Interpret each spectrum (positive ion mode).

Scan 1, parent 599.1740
161.0597 <100> C10H9O2+
215.0679 <87> C11H12NaO3+
177.0547 <43> C10H9O3+
193.0861 <34> C11H13O3+
133.0650 <32> C9H9O+
184.0496 <27> C10H9NaO2+•
361.0898 <26> C16H18NaO8+
599.1724 <25> C28H32NaO13+ (precursor)
105.0704 <17> C8H9+
216.0715 <13>
145.0306 <12>
185.0599 <11> C12H9O2+
162.0653 <11>
407.1024 <10>
-> Best ion formula, uncertain: C28H32NaO13+. Confidence 0.83. RT = 3.4 min

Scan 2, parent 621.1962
287.0549 <100> C15H11O6+
621.1951 <22> C31H34NaO12+ (precursor)
288.0580 <21>
205.0473 <16> C9H10NaO4+
250.0808 <15>
393.0953 <11> C20H18NaO7+
287.0251 <6> C7H11O12+
251.0914 <5> C13H15O5+
493.2445 <4>
-> Ion C31H34NaO12+, likely [M+Na]+ of C31H34O12; structure open. A better scan would help confirm this. Confidence 0.84. RT = 3.6 min.
Ranked candidates for C31H34O12 [M+Na]+: COc1cc(C(O)C(CO)Oc2c(OC)cc(C3Oc4c(O)cc(C=CC=O)cc4C3CO)cc2OC)cc(OC)c1O (in silico), p=10%; something else, p=90%

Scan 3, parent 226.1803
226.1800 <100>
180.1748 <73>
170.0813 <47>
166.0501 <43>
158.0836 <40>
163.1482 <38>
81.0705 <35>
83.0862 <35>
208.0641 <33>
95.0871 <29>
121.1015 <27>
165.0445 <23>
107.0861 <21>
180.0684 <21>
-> The ion is C13H24NO2+. Much of the strong signal is not assigned to this ion. RT = 3.8 min

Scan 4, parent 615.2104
147.0441 <100> C9H7O2+
451.2258 <25>
371.1124 <19> C20H19O7+
183.0655 <15> C9H11O4+
148.0477 <13>
291.2010 <12>
181.0493 <11> C9H9O4+
119.0494 <10> C8H7O+
155.0705 <10> C8H11O3+
179.0710 <10> C10H11O3+
469.2359 <9>
193.0861 <8> C11H13O3+
167.0703 <8> C9H11O3+
403.1395 <8> C21H23O8+
-> Best ion formula, uncertain: C31H35O13+. Confidence 0.68. RT = 3.4 min

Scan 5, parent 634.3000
487.2472 <100>
285.1267 <36>
488.2515 <35>
469.2377 <29> C23H37N2O6S+
301.0706 <28>
179.0514 <23> C8H9N3S+•
348.1990 <22> C20H30NO2S+
291.1961 <22> C18H27O3+
366.2086 <21>
162.0242 <19> C8H6N2S+•
233.0595 <16>
367.2029 <14>
76.0230 <13>
323.1675 <12>
-> Ion C28H48N3O11S+, likely [M+H]+ of C28H47N3O11S; structure open. Confidence 0.75. RT = 3.5 min.
Ranked candidates for C28H47N3O11S [M+H]+: CCCCCC(O)C=CC1C(SCC(NC(=O)CCC(N)C(=O)O)C(=O)NCC(=O)O)CC(O)C1CC(O)CCC(=O)O (in silico), p=15%; something else, p=85%

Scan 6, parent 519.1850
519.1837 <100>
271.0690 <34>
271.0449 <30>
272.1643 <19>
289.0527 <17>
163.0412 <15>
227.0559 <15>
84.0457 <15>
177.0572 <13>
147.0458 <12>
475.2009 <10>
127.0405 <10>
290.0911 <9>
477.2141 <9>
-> Best ion formula, uncertain: C24H32NaO11+. A better scan would help confirm this. RT = 3.6 min

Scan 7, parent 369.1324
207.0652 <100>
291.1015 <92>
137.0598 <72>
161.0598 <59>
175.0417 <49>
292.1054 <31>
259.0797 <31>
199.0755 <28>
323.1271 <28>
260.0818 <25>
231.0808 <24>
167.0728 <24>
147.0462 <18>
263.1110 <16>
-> Losses from the precursor: CH2O2 to 323.1271. RT = 3.5 min

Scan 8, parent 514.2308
177.0545 <100> C10H9O3+
231.1379 <59> C15H19O2+
233.1537 <33> C15H21O2+
127.0407 <24>
145.0285 <23> C9H5O2+
213.1307 <20>
249.1488 <15> C15H21O3+
187.1482 <15> C14H19+
97.0289 <13> C5H5O2+
109.0287 <13> C6H5O2+
105.0186 <13> C3H5O4+
85.0290 <12> C4H5O2+
178.0582 <11>
232.1410 <10>
-> Ion C24H36NO11+, likely [M+NH4]+ of C24H32O11; structure open. Confidence 0.81. RT = 3.6 min

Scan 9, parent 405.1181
331.0810 <100> C17H15O7+
405.1178 <53> C20H21O9+ (precursor)
135.1169 <36> C10H15+
107.0859 <33> C8H11+
93.0704 <22> C7H9+
332.0847 <21>
315.0494 <15>
316.0557 <10>
166.0498 <4>
324.2541 <4>
-> Best ion formula, uncertain: C20H21O9+. Confidence 0.64. RT = 3.4 min

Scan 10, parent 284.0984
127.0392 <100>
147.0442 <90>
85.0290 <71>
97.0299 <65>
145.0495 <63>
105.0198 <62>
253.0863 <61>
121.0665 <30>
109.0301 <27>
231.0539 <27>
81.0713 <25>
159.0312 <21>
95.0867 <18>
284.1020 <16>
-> Low-mass fragments fit 85.0290 C4H5O2+. RT = 3.6 min

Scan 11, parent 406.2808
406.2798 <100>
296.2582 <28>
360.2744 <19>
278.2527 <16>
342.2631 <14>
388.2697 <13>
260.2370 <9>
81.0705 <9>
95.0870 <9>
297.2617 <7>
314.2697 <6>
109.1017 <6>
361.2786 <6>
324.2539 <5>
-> Low-mass fragments fit 109.1017 C8H13+, 81.0705 C6H9+. RT = 3.7 min

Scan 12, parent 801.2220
801.2225 <100> C36H42NaO19+ (precursor)
177.0545 <31> C10H9O3+
343.0781 <30>
331.0810 <30>
537.1497 <21>
555.1576 <18> C21H31O17+
127.0399 <11> C6H7O3+
163.0413 <5>
109.0303 <5>
175.0404 <5> C10H7O3+
147.0448 <4> C9H7O2+
207.0667 <4> C11H11O4+
137.0611 <4> C8H9O2+
556.1546 <4> C26H29NaO12+•
-> Best ion formula, uncertain: C36H42NaO19+. Confidence 0.51. RT = 3.5 min.
Ranked candidates for C36H42O19 [M+Na]+: Smilaside a, COc1cc(C=CC(=O)OCC2OC(CO)(OC3OC(COC(C)=O)C(OC(C)=O)C(O)C3O)C(OC(=O)C=Cc3ccc(O)c(OC)c3)C2O)ccc1O, p=34%; something else, p=66%

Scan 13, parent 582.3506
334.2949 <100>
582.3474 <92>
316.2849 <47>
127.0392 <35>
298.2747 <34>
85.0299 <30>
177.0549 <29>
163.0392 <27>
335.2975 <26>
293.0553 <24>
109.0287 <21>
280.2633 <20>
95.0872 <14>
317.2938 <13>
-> Low-mass fragments fit 127.0392 C6H7O3+, 109.0287 C6H5O2+. RT = 3.4 min

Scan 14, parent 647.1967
161.0598 <100> C10H9O2+
193.0861 <36> C11H13O3+
133.0650 <30> C9H9O+
647.2020 <19> C29H36NaO15+ (precursor)
105.0704 <17> C8H9+
191.0705 <16> C11H11O3+
162.0658 <14>
601.1891 <5> C28H34NaO13+
194.0895 <5>
409.1094 <5>
131.0497 <4> C9H7O+
-> Best ion formula, uncertain: C29H36NaO15+. This ion alone may not settle the call. Confidence 0.74. RT = 3.4 min

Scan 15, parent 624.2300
127.0392 <100> C6H7O3+
177.0546 <91> C10H9O3+
85.0290 <86> C4H5O2+
189.0910 <60> C12H13O2+
109.0288 <43> C6H5O2+
137.0598 <40> C8H9O2+
105.0199 <32>
145.0516 <31> C9H7NO+•
97.0289 <31> C5H5O2+
159.0288 <30> C6H7O5+
287.0548 <27> C15H11O6+
207.0651 <25> C11H11O4+
145.0285 <23> C9H5O2+
81.0349 <22>
-> Best ion formula, uncertain: C29H38NO14+. This ion alone may not settle the call. Confidence 0.65. RT = 3.4 min

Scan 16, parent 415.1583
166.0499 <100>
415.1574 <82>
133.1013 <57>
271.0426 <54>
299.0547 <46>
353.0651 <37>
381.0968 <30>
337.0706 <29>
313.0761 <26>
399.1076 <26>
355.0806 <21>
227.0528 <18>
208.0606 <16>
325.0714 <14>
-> The ion is C17H28NaO10+. A better scan would help confirm this. Much of the strong signal is not assigned to this ion. RT = 3.4 min

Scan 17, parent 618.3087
453.2418 <100> C23H37N2O5S+
293.2108 <44>
471.2518 <31>
151.1119 <31> C10H15O+
454.2535 <29> C26H36N3O2S+
350.2213 <18> C19H30N2O4+•
145.0630 <14> C8H7N3+•
275.2054 <13> C15H31O2S+
162.0241 <13>
179.0509 <11> C8H9N3S+•
472.2625 <10> C26H38N3O3S+
127.0400 <8> C6H7O3+
407.2398 <8>
285.0628 <6>
-> Best ion formula, uncertain: C28H48N3O10S+. Confidence 0.67. RT = 3.6 min.
Ranked candidates for C28H47N3O10S [M+H]+: CCCCCC(O)C(C=CC(=O)CCCCCCCC(=O)O)SCC(NC(=O)CCC(N)C(=O)O)C(=O)NCC(=O)O (in silico), p=13%; something else, p=87%

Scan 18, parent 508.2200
237.0757 <100> C12H13O5+
355.0812 <40>
209.0842 <38> C14H11NO+•
177.0547 <31> C10H9O3+
191.0704 <28> C11H11O3+
149.0597 <20> C9H9O2+
238.0800 <15>
293.1022 <15> C15H17O6+
137.0598 <13> C8H9O2+
383.1480 <13>
148.0539 <11>
181.0523 <11> C12H7NO+•
167.0723 <10>
121.0663 <9>
-> Best ion formula, uncertain: C25H34NO10+. Confidence 0.81. RT = 3.4 min

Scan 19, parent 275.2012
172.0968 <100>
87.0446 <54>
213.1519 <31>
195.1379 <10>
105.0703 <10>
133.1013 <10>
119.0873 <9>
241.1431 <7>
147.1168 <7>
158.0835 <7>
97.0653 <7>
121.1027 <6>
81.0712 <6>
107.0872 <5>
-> Best ion formula, uncertain: C18H27O2+. This ion alone may not settle the call. Much of the strong signal is not assigned to this ion. RT = 3.6 min

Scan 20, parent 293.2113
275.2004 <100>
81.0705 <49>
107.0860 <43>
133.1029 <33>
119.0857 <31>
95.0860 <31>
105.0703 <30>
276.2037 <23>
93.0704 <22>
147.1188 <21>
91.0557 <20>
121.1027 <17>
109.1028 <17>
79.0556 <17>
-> The ion is C18H29O3+. A better scan would help confirm this. RT = 3.6 min

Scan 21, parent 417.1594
204.0656 <100> C11H10NO3+
167.0703 <40> C9H11O3+
181.0496 <29> C9H9O4+
172.0393 <24>
191.0703 <23> C11H11O3+
166.0498 <19> C8H8NO3+
345.1946 <15>
127.0393 <14> C6H7O3+
107.0858 <14> C8H11+
93.0703 <13> C7H9+
205.0716 <13>
85.0289 <12> C4H5O2+
385.1389 <12>
135.1169 <11> C10H15+
-> Best ion formula, uncertain: C20H25N4O4S+. Confidence 0.57. RT = 3.6 min

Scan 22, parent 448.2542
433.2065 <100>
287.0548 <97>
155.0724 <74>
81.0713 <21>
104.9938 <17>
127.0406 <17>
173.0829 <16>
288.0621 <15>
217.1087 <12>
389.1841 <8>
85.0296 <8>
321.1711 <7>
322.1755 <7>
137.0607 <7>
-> Best ion formula, uncertain: C21H38NO9+. This spectrum alone may not be enough to confirm it. RT = 3.6 min

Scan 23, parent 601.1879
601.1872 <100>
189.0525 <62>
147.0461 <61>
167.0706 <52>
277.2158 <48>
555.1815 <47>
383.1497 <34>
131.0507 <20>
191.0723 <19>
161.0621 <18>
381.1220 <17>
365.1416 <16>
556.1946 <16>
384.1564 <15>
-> No annotation. RT = 3.5 min

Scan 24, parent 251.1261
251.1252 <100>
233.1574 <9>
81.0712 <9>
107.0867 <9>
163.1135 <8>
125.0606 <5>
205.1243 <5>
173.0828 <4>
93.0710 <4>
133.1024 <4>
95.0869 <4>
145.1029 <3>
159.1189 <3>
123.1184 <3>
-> Low-mass fragments fit 173.0828 C9H9N4+, 125.0606 C7H9O2+. RT = 3.5 min

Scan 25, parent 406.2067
135.1170 <100> C10H15+
107.0859 <91> C8H11+
93.0704 <71> C7H9+
332.0846 <22>
136.1205 <13>
324.2596 <12>
331.0801 <12>
81.0713 <10>
91.0557 <10>
94.0748 <9>
79.0558 <8>
127.0408 <7>
108.0904 <7>
95.0868 <6> C7H11+
-> Ion C18H32NO9+, likely [M+NH4]+ of C18H28O9; structure open. Confidence 0.89. RT = 3.5 min

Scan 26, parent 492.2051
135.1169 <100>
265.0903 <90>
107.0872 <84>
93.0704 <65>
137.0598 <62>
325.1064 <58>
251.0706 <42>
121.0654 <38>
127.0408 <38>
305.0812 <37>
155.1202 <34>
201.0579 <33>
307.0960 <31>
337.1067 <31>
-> Low-mass fragments fit 135.1169 C10H15+, 121.0654 C8H9O+, 93.0704 C7H9+. RT = 3.6 min

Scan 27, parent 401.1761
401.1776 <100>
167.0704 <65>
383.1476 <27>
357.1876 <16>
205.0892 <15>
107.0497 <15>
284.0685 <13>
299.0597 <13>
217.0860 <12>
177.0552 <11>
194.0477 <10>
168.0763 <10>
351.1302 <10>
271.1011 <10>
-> Losses from the precursor: CO2 to 357.1876. Low-mass fragments fit 107.0497 C7H7O+. RT = 3.7 min

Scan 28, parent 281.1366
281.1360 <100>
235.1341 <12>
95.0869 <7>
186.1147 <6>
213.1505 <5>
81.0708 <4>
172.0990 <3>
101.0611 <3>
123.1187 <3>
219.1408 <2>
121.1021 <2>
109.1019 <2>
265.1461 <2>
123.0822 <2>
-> Best ion formula, uncertain: C13H22NaO5+. This ion alone may not settle the call. RT = 3.6 min

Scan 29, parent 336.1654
187.1329 <100> C10H19O3+
123.1172 <65> C9H15+
81.0705 <38> C6H9+
147.0441 <26> C9H7O2+
301.1281 <21> C14H21O7+
141.1275 <16> C9H17O+
188.1366 <14>
283.1238 <8>
124.1220 <7>
151.1138 <7>
302.1357 <5>
177.0574 <4>
-> Best ion formula, uncertain: C14H26NO8+. This spectrum alone may not be enough to confirm it. Confidence 0.62. RT = 3.7 min

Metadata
Sample origin: Zea mays
Instrument: Q-Exactive
Study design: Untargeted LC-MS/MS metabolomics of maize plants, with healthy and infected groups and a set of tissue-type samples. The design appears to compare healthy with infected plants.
Health: healthy
Method: Q-Exactive LC-MS/MS
Project: 3D-Maize I
Keywords: Maize, Metabolomics, LC-MS/MS
Accession: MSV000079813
